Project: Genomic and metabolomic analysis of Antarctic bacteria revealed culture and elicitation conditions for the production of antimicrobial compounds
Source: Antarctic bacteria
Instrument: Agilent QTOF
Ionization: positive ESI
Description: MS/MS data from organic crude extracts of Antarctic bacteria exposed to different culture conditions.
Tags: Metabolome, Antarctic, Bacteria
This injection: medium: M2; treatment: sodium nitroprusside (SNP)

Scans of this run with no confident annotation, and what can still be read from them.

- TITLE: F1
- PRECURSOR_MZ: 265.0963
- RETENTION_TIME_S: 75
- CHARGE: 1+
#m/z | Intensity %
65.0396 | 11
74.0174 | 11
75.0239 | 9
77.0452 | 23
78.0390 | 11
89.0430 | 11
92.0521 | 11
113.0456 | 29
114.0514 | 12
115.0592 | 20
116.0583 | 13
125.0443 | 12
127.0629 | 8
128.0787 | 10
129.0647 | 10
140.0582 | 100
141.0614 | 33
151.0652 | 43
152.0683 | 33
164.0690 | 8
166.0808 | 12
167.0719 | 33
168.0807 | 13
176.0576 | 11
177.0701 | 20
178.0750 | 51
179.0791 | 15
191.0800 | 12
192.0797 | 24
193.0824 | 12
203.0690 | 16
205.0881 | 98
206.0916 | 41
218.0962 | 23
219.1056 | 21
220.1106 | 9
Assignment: Best ion formula, uncertain: C16H13N2O2+. A better scan would help confirm this.

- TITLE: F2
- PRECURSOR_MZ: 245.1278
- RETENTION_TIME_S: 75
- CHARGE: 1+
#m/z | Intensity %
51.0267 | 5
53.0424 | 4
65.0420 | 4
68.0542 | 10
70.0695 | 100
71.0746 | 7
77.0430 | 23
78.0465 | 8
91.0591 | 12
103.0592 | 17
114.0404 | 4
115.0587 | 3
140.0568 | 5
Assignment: Ion C14H17N2O2+, likely [M+H]+ of C14H16N2O2; structure open. Some main peaks are unassigned, so the spectrum may be mixed.

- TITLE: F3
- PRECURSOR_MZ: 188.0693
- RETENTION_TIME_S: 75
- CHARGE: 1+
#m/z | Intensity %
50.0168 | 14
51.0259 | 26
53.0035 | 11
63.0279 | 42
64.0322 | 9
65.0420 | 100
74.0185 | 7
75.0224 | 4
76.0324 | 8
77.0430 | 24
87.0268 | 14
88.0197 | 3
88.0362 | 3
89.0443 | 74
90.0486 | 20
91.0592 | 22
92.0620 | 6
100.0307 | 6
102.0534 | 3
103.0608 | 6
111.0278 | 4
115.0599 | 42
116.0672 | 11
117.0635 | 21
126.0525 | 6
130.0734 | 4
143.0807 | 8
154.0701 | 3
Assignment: Best ion formula, uncertain: C11H10NO2+. Some main peaks are unassigned, so the spectrum may be mixed.

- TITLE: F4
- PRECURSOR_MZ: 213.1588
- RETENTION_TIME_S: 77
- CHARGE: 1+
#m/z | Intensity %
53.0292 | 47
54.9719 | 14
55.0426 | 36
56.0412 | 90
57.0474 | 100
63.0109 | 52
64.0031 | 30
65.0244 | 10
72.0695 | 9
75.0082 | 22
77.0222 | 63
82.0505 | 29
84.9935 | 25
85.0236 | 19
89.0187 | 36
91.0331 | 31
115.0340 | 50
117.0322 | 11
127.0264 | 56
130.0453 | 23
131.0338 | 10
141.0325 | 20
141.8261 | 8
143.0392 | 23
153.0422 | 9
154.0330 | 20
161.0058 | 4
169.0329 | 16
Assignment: Best ion formula, uncertain: C11H21N2O2+. A better scan would help confirm this. Some main peaks are unassigned, so the spectrum may be mixed.

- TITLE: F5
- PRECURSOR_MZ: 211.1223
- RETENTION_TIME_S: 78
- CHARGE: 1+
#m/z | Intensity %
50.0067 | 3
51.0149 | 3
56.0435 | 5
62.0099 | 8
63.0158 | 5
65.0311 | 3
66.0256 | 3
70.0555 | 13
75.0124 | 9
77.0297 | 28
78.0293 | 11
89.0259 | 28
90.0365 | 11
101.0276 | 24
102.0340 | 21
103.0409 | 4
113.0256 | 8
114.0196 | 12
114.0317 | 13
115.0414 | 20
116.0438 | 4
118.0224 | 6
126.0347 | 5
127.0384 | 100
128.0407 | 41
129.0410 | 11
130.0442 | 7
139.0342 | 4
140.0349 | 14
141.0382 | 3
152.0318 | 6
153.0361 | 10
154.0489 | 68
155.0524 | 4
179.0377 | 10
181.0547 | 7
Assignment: The ion is C14H15N2+. A better scan would help confirm this. Some main peaks are unassigned, so the spectrum may be mixed.

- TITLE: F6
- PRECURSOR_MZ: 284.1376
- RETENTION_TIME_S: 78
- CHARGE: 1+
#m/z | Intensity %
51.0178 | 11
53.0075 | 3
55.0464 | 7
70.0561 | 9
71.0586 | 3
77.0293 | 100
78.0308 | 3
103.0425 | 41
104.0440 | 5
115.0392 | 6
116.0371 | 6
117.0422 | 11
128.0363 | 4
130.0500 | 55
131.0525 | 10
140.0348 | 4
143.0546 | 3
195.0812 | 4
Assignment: The ion is C16H18N3O2+. A better scan would help confirm this. Some main peaks are unassigned, so the spectrum may be mixed.

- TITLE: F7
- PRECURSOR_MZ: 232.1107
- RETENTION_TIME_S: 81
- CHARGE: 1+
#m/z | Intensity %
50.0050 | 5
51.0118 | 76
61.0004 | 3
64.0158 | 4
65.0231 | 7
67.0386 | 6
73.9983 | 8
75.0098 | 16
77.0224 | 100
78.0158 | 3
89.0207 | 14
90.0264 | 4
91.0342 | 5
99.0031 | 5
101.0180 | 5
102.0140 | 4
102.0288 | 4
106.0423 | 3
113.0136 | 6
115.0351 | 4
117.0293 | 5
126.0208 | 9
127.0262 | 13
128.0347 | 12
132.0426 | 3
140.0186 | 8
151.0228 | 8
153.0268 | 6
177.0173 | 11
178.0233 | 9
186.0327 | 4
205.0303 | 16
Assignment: Best ion formula, uncertain: C15H15NNa+. Another ion of the same compound would help confirm this. Estimated probability 0.58.

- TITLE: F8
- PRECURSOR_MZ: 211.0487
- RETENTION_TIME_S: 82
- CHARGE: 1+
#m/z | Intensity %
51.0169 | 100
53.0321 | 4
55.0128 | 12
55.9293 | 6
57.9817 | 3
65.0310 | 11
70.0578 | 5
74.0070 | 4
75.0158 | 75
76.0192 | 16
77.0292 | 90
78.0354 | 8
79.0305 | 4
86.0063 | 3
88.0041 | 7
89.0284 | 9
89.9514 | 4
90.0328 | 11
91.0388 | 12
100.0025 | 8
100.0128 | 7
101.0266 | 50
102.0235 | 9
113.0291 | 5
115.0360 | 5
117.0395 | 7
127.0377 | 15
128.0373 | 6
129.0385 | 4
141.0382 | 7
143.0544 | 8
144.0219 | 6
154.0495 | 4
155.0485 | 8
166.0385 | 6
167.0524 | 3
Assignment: Best ion formula, uncertain: C10H8N2NaO2+. Another ion of the same compound would help confirm this. Some main peaks are unassigned, so the spectrum may be mixed.

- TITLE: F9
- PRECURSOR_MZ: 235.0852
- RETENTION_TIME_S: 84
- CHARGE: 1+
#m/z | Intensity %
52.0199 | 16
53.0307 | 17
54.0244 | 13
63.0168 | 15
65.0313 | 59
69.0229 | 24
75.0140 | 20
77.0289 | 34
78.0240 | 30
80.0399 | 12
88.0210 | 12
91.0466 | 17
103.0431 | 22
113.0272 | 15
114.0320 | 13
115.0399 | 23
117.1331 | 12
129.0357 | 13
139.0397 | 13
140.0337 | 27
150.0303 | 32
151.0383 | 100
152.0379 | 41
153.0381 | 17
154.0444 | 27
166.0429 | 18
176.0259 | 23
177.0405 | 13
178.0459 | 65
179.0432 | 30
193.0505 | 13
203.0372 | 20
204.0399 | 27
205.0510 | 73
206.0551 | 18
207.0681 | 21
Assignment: Best ion formula, uncertain: C15H11N2O+. A better scan would help confirm this. Some main peaks are unassigned, so the spectrum may be mixed.

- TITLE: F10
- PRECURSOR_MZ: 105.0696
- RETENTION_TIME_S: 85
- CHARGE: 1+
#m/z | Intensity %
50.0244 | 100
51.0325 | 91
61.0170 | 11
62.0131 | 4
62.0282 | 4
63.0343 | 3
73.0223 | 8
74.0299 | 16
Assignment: Best ion formula, uncertain: C8H9+. Some main peaks are unassigned, so the spectrum may be mixed.

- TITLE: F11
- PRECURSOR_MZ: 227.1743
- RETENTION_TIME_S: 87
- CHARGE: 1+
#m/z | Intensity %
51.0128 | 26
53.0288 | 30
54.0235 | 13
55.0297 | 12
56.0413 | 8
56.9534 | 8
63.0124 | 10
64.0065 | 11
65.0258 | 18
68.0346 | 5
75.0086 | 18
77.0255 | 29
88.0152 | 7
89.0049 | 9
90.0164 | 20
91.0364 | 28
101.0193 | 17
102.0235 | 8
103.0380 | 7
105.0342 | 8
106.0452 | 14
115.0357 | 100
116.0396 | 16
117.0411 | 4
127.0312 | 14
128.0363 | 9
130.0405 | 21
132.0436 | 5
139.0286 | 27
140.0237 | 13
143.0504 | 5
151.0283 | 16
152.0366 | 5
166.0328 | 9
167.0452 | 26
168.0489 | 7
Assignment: Best ion formula, uncertain: C12H23N2O2+. A better scan would help confirm this. Some main peaks are unassigned, so the spectrum may be mixed.

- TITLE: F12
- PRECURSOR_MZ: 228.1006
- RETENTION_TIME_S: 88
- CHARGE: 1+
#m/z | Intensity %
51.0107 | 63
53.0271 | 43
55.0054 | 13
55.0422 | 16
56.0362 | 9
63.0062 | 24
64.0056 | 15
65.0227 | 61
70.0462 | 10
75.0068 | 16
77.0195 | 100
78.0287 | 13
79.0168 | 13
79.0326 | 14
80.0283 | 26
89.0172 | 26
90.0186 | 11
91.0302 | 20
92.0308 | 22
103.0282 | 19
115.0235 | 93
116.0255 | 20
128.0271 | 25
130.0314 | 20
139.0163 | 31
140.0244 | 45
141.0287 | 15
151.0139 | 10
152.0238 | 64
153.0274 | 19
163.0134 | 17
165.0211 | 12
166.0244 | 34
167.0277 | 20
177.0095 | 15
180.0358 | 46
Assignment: Best ion formula, uncertain: C14H14NO2+. Another ion of the same compound would help confirm this. Some main peaks are unassigned, so the spectrum may be mixed.

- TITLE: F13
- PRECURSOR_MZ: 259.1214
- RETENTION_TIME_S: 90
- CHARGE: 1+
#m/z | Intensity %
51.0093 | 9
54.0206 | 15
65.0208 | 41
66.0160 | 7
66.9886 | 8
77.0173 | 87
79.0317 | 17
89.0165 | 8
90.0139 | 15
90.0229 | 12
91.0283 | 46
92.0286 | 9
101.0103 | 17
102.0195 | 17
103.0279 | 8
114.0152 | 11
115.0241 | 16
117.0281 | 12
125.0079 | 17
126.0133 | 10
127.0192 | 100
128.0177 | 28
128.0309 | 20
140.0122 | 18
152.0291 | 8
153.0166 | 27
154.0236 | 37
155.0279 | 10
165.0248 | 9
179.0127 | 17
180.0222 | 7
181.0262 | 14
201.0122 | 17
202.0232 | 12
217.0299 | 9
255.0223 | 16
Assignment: The ion is C18H15N2+. A better scan would help confirm this. Some main peaks are unassigned, so the spectrum may be mixed.

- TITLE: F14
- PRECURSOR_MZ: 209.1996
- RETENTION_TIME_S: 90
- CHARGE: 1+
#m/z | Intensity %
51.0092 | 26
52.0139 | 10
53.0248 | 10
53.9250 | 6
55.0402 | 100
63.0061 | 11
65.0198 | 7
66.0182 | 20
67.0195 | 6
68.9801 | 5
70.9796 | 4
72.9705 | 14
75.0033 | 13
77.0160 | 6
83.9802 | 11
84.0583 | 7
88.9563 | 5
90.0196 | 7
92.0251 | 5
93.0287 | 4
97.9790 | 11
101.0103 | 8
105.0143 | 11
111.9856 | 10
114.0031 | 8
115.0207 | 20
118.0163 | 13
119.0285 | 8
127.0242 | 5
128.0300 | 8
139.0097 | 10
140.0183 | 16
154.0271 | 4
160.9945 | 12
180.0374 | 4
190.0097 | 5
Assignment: Best ion formula, uncertain: C13H25N2+. A better scan would help confirm this. Some main peaks are unassigned, so the spectrum may be mixed.

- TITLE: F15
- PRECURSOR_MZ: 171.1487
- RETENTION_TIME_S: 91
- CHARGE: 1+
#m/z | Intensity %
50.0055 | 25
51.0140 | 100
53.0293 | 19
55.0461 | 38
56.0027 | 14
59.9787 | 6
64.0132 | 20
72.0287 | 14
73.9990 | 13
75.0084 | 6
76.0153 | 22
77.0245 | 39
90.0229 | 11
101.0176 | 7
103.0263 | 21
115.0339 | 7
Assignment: Best ion formula, uncertain: C9H19N2O+. A better scan would help confirm this. Some main peaks are unassigned, so the spectrum may be mixed.

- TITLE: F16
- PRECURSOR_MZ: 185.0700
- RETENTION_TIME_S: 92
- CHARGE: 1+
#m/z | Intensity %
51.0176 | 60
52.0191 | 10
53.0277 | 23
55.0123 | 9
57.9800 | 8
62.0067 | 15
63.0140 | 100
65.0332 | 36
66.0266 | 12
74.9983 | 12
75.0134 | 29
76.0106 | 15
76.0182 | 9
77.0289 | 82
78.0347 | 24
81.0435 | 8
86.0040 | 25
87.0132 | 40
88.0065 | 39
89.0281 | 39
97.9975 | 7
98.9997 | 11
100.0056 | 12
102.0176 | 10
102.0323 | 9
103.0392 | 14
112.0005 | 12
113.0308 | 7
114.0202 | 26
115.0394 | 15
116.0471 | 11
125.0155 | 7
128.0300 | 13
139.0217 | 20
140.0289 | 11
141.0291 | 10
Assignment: The ion is C11H9N2O+. A better scan would help confirm this. Some main peaks are unassigned, so the spectrum may be mixed.
